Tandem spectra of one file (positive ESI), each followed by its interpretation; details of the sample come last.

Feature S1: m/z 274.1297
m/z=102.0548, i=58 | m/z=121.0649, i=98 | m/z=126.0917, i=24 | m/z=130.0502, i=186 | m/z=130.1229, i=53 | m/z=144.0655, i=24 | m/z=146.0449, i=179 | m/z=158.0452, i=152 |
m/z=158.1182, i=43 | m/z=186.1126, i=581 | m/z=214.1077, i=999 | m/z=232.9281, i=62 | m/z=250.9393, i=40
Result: Mass differences fit C2H4O2 to 214.1077. Ion C12H20NO6+, likely [M+H]+ of C12H19NO6; structure open. Class: Carboxylic acids and derivatives. RT 430 s.

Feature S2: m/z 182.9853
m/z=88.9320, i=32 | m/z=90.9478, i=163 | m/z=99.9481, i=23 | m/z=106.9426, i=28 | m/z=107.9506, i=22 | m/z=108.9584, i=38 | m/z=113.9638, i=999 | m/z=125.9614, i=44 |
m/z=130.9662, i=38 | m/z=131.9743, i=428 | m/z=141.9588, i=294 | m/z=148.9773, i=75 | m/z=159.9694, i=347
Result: Reads as inorganic or metal-containing ion. RT 432 s.

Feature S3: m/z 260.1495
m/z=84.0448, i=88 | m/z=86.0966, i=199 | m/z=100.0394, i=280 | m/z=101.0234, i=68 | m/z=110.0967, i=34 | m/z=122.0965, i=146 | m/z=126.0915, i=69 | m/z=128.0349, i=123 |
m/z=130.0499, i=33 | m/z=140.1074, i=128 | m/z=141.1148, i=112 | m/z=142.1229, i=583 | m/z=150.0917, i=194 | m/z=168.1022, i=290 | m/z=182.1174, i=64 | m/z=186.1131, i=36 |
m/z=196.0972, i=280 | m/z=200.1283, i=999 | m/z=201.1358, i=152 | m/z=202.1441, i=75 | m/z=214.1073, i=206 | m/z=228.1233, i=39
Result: Mass differences fit C2H6O to 214.1073, C2H4O2 to 200.1283. Ion C12H22NO5+, likely [M+H]+ of C12H21NO5; structure open. Class: Carboxylic acids and derivatives. RT 436 s.

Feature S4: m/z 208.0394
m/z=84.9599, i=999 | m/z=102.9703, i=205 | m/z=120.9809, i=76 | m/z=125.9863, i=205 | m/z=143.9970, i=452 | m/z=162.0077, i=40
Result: Probably not a sample metabolite as such: calcium adduct ion, CaC7H10N3O2+. RT 438 s.

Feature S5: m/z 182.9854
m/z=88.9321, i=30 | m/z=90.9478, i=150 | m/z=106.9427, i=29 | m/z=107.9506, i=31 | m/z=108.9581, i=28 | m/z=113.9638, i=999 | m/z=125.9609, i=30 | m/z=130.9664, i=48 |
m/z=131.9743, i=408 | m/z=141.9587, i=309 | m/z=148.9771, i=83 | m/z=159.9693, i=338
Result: Reads as inorganic or metal-containing ion. RT 439 s.

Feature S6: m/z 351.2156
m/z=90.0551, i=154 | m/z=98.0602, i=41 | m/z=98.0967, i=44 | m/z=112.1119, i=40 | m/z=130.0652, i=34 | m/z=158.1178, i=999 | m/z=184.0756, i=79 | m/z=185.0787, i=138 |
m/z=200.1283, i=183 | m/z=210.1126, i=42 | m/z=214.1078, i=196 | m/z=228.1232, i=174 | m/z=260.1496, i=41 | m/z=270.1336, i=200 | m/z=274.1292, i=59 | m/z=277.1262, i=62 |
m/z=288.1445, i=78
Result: Small ions: 158.1178 C8H16NO2+, 90.0551 C3H8NO2+. Formula: undetermined. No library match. RT 440 s.

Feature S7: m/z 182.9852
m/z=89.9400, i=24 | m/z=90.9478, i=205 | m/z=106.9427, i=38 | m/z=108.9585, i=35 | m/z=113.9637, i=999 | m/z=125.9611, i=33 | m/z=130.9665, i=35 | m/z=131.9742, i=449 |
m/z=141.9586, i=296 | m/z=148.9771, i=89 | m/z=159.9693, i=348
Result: Reads as inorganic or metal-containing ion. RT 444 s.

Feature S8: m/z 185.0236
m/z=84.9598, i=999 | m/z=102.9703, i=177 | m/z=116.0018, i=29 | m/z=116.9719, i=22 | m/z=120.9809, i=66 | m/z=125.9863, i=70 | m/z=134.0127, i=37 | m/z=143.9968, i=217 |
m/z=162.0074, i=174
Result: Probably not a sample metabolite as such: calcium adduct ion, CaC5H9N2O3+. RT 446 s.

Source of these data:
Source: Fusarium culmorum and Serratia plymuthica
MS platform: Q-Exactive
Preparation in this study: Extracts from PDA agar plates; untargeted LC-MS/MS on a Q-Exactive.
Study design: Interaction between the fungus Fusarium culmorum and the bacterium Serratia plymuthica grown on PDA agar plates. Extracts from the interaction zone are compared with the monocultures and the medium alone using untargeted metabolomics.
Treatment: co-culture interaction zone
Medium: PDA agar
Project: Fusarium - Serratia Interaction
